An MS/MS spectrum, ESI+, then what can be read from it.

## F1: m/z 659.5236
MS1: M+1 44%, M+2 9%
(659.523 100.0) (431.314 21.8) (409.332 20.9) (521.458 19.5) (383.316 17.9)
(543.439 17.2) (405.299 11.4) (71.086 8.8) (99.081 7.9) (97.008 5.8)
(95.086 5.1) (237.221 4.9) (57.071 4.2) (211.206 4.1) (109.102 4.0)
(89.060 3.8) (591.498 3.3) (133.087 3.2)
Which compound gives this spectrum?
Tentative composition C39H72NaO6+. Elutes at 13.6 min. CE 27.5.
Assigned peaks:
- 659.523 = C39H72NaO6+ (precursor)
- 591.498 = C35H68NaO5+
- 543.439 = C33H60NaO4+
- 431.314 = C25H44NaO4+
- 409.332 = C25H45O4+
- 405.299 = C23H42NaO4+
- 383.316 = C23H43O4+
- 211.206 = C14H27O+
- 109.102 = C8H13+
- 99.081 = C6H11O+
- 95.086 = C7H11+
- 71.086 = C5H11+
- 57.071 = C4H9+

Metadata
Sample origin: Homo sapiens
Acquired on: Thermo Q Exactive Orbitrap
Strain: TERT-hWA
Treatment: adipogenic differentiation cocktail
Method: hexane phase; reversed phase C18; positive mode
Material: Adipocyte spheroids
Time: day 19
Extract: hexane phase
Data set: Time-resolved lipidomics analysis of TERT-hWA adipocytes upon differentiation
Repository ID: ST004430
